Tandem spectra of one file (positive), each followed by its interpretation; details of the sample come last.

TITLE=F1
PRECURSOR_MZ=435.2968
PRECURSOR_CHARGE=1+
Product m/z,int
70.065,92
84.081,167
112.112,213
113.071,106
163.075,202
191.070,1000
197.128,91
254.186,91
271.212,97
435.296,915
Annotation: Candidate ion formulas, none certain: C23H39N4O4+ (score 0.63, explains 93%). If right, neutral C23H38N4O4, [M+H]+. If C23H39N4O4+: fragment formulas: 271.212 C13H27N4O2+, 254.186 C13H24N3O2+, 197.128 C10H17N2O2+, 191.070 C11H11O3+, 163.075 C10H11O2+, 113.071 C5H9N2O+, 112.112 C7H14N+, 84.081 C5H10N+, 70.065 C4H8N+. Retention time: 182 s.

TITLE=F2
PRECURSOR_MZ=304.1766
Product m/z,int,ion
98.060,312,C5H8NO+
113.060,343,C6H9O2+
120.081,247,C8H10N+
200.107,201,C13H14NO+
208.882,117,
217.133,367,C13H17N2O+ (loss of C2H5N3O)
226.894,302,
245.128,867,C14H17N2O2+ (loss of CH5N3)
280.867,134,
304.177,1000,precursor
Annotation: Likely N=C(N)NCCCC1NC(=O)C(Cc2ccccc2)NC1=O or a close isomer (C15H21N5O2, [M+H]+). Class: Carboxylic acids and derivatives. Retention time: 177 s.
Candidates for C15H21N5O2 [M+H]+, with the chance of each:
- 0.77 N=C(N)NCCCC1NC(=O)C(Cc2ccccc2)NC1=O
- 0.23 other

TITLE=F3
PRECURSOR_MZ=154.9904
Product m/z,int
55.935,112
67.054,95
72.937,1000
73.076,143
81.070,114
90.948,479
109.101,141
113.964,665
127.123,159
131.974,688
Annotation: Reads as inorganic or metal-containing ion. Retention time: 186 s.

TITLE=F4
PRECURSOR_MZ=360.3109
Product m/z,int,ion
55.055,86,C4H7+
70.065,105,C4H8N+
72.081,885,C4H10N+
84.081,97,C5H10N+
86.096,1000,C5H12N+
130.049,65,C5H8NO3+
148.060,147,C5H10NO4+
185.165,521,
213.159,340,
261.145,162,
Annotation: Tentative composition C20H42NO4+. Retention time: 181 s.

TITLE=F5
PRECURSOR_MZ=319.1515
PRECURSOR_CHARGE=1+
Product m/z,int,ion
56.050,70,C3H6N+
111.055,84,C5H7N2O+
132.044,133,C8H6NO+
150.055,76,C8H8NO2+
231.076,306,C12H11N2O3+ (loss of C2H8N4)
233.139,89,C12H17N4O+ (loss of C2H2N2O2)
259.119,259,C13H15N4O2+ (loss of CH4N2O)
277.129,865,C13H17N4O3+ (loss of CH2N2)
302.125,486,C14H16N5O3+ (loss of NH3)
319.151,1000,precursor
Annotation: Tentative composition C14H19N6O3+. This scan alone may not settle the call. Retention time: 196 s.

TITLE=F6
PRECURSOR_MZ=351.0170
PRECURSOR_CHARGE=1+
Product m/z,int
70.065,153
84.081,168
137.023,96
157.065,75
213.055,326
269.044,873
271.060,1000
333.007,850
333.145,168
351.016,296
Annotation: Mass differences fit H2O to 333.007, SO3 to 271.060. Small ions: 137.023 C7H5O3+, 84.081 C5H10N+, 70.065 C4H8N+. Commonly read as 84.081 (lysine or pipecolate immonium), 70.065 (proline immonium), though other structures fit. Retention time: 188 s.

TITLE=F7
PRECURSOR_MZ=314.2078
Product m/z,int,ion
70.065,528,C4H8N+
84.081,193,C5H10N+
86.096,76,C5H12N+
112.112,68,C7H14N+
122.096,68,C8H12N+
215.140,161,
223.180,69,C13H23N2O+ (loss of C2H5NO3)
251.175,111,C14H23N2O2+ (loss of CH5NO2)
269.186,291,C14H25N2O3+ (loss of CH3NO)
314.207,1000,precursor
Annotation: Likely formula C15H27N3O4 ([M+H]+, ion C15H28N3O4+). This scan alone may not settle the call. Retention time: 190 s.
Candidates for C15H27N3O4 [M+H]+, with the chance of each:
- 0.18 Val-Pro-Val, CC(C)C(N)C(=O)N1CCCC1C(=O)NC(C(=O)O)C(C)C
- 0.07 Pro-Val-Val, CC(C)C(NC(=O)C(NC(=O)C1CCCN1)C(C)C)C(=O)O
- 0.05 Val-Val-Pro, CC(C)C(N)C(=O)NC(C(=O)N1CCCC1C(=O)O)C(C)C
- 0.70 other

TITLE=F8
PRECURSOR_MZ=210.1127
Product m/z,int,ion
69.070,112,C5H9+
73.065,48,C4H9O+
96.044,1000,C5H6NO+
134.060,29,
162.055,272,C9H8NO2+ (loss of C2H8O)
163.059,108,
164.061,489,
192.055,38,
192.102,33,
210.112,796,precursor
Annotation: Tentative composition C11H16NO3+. Retention time: 199 s.
Candidates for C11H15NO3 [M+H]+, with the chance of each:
- 0.14 2-(3-hydroxypyridin-1-ium-1-yl)-4-methylpentanoate, CC(C)CC(C(=O)[O-])[n+]1cccc(O)c1
- 0.86 other

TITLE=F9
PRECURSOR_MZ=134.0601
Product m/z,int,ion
79.054,32,C6H7+ (loss of C2HNO)
86.096,88,
87.100,46,
88.076,44,
91.054,49,C7H7+ (loss of HNCO)
97.933,33,
105.070,44,
106.065,205,C7H8N+ (loss of CO)
107.049,68,C7H7O+ (loss of HCN)
134.060,1000,precursor
Annotation: Likely formula C8H7NO ([M+H]+, ion C8H8NO+). Retention time: 200 s.
Candidates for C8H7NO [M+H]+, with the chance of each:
- 0.05 3-methanimidoylbenzaldehyde, N=Cc1cccc(C=O)c1
- 0.05 2-Oxindole, O=C1Cc2ccccc2N1
- 0.05 2,6b-dihydro-1aH-oxireno[2,3-b]indole, c1ccc2c(c1)NC1OC21
- 0.85 other

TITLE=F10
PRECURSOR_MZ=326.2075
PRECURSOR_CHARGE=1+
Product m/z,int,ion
70.065,1000,C4H8N+
86.096,120,C5H12N+
116.071,116,C5H10NO2+
138.091,55,C8H12NO+
183.148,80,C10H19N2O+
211.109,59,C10H15N2O3+
211.144,162,C11H19N2O2+
213.123,299,C10H17N2O3+
309.145,60,
326.206,76,precursor
Annotation: [M+H]+ of C16H27N3O4; a weak lead is Ile-Pro-Pro, CCC(C)C(N)C(=O)N1CCCC1C(=O)N1CCCC1C(=O)O or something close to it. Class: Polypeptides. Retention time: 197 s.
Candidates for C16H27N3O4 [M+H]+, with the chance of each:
- 0.34 Ile-Pro-Pro, CCC(C)C(N)C(=O)N1CCCC1C(=O)N1CCCC1C(=O)O
- 0.30 Leu-Pro-Pro, CC(C)CC(N)C(=O)N1CCCC1C(=O)N1CCCC1C(=O)O
- 0.36 other

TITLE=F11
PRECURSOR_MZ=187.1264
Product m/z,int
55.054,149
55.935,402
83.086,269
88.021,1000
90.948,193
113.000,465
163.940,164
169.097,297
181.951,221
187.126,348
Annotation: The ion is C9H19N2S+. This scan alone may not settle the call. Some main peaks are unassigned, so the spectrum may be mixed. Retention time: 173 s.

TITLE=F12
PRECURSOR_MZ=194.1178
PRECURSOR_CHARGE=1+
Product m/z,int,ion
58.065,287,C3H8N+
79.054,26,
80.049,31,
107.049,116,C7H7O+ (loss of C4H9NO)
135.044,964,C8H7O2+ (loss of C3H9N)
141.971,38,
148.112,47,C10H14N+ (loss of CH2O2)
149.060,97,C9H9O2+ (loss of C2H7N)
170.973,32,
194.118,1000,precursor
Annotation: Tentatively (4-carboxyphenyl)methyl-trimethylazanium, C[N+](C)(C)Cc1ccc(C(=O)O)cc1 (C11H16NO2, [M]+). Retention time: 175 s.
Candidates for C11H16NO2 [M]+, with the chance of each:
- 0.56 (4-carboxyphenyl)methyl-trimethylazanium, C[N+](C)(C)Cc1ccc(C(=O)O)cc1
- 0.06 (3-carboxyphenyl)methyl-trimethylazanium, C[N+](C)(C)Cc1cccc(C(=O)O)c1
- 0.38 other

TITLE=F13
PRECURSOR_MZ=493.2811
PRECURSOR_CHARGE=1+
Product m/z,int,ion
84.081,298,C5H10N+
98.096,104,C6H12N+
112.112,268,C7H14N+
113.071,111,C5H9N2O+
129.139,103,C7H17N2+
155.118,270,C8H15N2O+
212.177,82,
247.076,80,C17H11O2+
265.086,95,C17H13O3+
493.281,1000,precursor
Annotation: [M+H]+ of C28H36N4O4; a weak lead is O=C1CC2NCCCNCCCCN(CCCN1)C(=O)C1c3c(cccc32)OC1c1ccc(O)cc1 or something close to it. Retention time: 192 s.
Candidates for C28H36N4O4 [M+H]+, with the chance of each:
- 0.30 O=C1C2c3cc(ccc3OC2c2ccc(O)cc2)C2CC(O)=NCCCN1CCCCNCCCN2
- 0.18 O=C1CC2NCCCNCCCCN(CCCN1)C(=O)C1c3c(cccc32)OC1c1ccc(O)cc1
- 0.08 O=C1CC2NCCCNCCCCN(CCCN1)C(=O)C=Cc1ccc(O)c(c1)Oc1ccc2cc1
- 0.44 other

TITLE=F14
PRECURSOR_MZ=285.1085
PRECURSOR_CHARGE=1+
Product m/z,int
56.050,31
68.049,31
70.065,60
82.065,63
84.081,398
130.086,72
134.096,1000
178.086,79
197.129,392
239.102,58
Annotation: Candidate ion formulas, none certain: C12H17N2O6+ (score 0.89, explains 92%). If right, neutral C12H16N2O6, [M+H]+. If C12H17N2O6+: fragment formulas: 239.102 C11H15N2O4+, 197.129 C10H17N2O2+, 178.086 C10H12NO2+, 134.096 C9H12N+, 130.086 C6H12NO2+, 84.081 C5H10N+, 82.065 C5H8N+, 70.065 C4H8N+. Retention time: 195 s.

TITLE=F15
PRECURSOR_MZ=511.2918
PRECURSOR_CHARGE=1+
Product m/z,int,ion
58.065,124,C3H8N+
70.065,129,C4H8N+
72.081,141,C4H10N+
84.081,438,C5H10N+
112.112,724,C7H14N+
129.139,257,C7H17N2+
225.054,79,C14H9O3+
267.065,116,C16H11O4+
437.207,98,C25H29N2O5+ (loss of C3H10N2)
511.292,1000,precursor
Annotation: Tentative composition C28H39N4O5+. This ion alone may not settle the call. Retention time: 194 s.

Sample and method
Organism: Mus musculus
Instrument: Q Exactive
Preparation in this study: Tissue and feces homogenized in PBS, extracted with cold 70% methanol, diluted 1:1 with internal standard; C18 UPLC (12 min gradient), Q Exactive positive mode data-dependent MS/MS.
Genotype: heterozygous Baat knockout
Material: feces
Extract: 70% methanol
Dataset: BAAT knockout mouse metabolome
